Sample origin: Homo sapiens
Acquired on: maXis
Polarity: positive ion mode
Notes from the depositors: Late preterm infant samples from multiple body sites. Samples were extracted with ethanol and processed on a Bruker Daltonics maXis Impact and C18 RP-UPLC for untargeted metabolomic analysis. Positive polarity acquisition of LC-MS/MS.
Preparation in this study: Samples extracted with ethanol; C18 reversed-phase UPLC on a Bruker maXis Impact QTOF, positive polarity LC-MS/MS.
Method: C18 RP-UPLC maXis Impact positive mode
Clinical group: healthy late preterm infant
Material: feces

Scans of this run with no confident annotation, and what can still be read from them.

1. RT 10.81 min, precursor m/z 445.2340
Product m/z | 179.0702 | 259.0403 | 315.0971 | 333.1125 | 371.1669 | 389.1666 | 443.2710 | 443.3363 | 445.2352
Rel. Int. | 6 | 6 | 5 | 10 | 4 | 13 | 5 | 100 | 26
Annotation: Ion formula C20H39NaO7P+; adduct and structure open. This ion alone may not settle the call. Some main peaks are unassigned, so the spectrum may be mixed.

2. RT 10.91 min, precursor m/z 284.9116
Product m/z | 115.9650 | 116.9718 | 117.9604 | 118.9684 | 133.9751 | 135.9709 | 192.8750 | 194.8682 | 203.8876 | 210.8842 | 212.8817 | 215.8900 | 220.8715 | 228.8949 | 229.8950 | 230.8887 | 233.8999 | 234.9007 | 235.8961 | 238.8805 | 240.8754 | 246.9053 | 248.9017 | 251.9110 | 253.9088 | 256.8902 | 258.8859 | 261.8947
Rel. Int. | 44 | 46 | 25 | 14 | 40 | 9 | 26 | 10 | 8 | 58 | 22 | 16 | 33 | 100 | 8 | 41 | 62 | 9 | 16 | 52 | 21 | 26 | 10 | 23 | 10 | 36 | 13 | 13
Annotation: Likely inorganic or metal-containing ion. Estimated probability 0.80.

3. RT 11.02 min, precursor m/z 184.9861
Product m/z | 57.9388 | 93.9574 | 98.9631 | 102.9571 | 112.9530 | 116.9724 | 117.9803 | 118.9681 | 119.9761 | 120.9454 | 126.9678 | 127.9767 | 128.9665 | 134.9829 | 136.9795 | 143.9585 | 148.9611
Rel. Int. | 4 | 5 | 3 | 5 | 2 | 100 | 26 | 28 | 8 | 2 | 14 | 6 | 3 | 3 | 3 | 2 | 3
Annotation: Likely inorganic or metal-containing ion. Estimated probability 0.80.

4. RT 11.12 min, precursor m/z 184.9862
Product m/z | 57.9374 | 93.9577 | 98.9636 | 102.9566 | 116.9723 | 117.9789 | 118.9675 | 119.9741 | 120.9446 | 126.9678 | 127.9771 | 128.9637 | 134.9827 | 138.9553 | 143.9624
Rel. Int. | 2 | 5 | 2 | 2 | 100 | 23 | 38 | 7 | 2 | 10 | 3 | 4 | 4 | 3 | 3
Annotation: Likely inorganic or metal-containing ion. Estimated probability 0.80.

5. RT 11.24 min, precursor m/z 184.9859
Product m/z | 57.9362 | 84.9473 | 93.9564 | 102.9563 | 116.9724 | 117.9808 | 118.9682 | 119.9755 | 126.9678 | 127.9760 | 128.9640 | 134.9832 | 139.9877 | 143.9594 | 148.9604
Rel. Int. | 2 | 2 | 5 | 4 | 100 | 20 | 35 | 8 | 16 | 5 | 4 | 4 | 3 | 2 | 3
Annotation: Likely inorganic or metal-containing ion. Estimated probability 0.80.

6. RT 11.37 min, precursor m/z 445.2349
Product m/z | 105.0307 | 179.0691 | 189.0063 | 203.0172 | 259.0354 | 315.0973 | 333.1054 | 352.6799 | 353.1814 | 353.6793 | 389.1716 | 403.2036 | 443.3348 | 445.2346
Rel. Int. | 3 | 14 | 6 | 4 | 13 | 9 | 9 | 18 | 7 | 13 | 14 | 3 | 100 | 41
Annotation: Tentative composition C20H39NaO7P+. Some main peaks are unassigned, so the spectrum may be mixed.

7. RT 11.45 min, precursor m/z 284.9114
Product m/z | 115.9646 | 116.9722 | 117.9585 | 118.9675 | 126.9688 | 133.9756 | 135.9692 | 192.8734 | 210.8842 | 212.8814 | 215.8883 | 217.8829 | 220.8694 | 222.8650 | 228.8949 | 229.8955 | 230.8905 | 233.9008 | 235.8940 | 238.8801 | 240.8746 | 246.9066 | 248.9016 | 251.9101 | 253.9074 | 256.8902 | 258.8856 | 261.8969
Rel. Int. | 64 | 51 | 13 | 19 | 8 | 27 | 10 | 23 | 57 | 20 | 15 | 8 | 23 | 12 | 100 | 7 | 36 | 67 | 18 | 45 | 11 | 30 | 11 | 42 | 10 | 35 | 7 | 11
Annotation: Likely inorganic or metal-containing ion. Estimated probability 0.80.

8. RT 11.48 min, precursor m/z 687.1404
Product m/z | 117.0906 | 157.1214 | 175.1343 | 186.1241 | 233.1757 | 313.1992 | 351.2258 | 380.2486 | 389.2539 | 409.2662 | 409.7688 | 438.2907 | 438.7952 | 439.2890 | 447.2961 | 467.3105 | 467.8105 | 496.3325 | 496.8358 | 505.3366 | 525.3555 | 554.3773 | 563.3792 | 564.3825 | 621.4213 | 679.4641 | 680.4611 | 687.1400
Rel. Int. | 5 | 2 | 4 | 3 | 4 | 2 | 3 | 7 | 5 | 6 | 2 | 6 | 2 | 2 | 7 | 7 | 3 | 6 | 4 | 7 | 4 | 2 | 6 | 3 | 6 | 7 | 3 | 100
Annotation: No confident match or formula.

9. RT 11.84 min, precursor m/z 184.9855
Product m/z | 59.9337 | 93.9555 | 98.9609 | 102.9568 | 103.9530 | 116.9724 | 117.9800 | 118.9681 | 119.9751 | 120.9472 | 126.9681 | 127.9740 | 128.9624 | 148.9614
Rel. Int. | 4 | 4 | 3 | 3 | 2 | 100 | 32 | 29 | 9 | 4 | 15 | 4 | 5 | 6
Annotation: Likely inorganic or metal-containing ion. Estimated probability 0.80.

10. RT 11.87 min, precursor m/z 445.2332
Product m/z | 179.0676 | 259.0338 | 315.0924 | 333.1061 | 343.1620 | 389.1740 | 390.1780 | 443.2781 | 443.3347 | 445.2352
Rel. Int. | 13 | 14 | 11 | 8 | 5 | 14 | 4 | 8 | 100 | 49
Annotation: Tentative composition C20H39NaO7P+.

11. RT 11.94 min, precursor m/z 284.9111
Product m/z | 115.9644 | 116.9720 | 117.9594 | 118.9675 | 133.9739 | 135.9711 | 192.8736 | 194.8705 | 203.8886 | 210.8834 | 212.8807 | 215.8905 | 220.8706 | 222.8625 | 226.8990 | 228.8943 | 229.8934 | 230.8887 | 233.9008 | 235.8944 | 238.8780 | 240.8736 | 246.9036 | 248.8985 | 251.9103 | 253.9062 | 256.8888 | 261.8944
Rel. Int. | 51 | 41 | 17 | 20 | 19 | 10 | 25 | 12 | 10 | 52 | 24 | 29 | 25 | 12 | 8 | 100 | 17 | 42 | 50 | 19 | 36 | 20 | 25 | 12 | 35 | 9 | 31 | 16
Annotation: Likely inorganic or metal-containing ion. Estimated probability 0.80.

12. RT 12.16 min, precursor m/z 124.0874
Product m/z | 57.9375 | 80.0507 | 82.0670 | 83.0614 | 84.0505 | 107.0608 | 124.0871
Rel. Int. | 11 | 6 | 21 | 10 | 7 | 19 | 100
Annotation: Ion formula C6H10N3+; adduct and structure open.

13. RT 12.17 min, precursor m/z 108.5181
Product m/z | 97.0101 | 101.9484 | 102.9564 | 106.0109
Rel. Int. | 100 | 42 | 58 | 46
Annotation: Likely inorganic or metal-containing ion. This scan alone may not settle the call. Estimated probability 0.78.

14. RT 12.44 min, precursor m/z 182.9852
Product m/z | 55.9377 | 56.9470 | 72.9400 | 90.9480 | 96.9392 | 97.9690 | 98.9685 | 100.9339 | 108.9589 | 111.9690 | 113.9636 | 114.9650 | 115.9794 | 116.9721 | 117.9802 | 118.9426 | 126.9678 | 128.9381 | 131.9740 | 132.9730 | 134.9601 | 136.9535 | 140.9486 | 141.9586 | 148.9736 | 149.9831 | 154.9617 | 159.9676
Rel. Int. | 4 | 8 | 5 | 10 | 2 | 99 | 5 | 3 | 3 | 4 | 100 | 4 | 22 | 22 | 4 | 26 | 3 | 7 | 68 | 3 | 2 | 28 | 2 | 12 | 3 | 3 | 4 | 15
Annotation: Likely inorganic or metal-containing ion. Estimated probability 0.80.
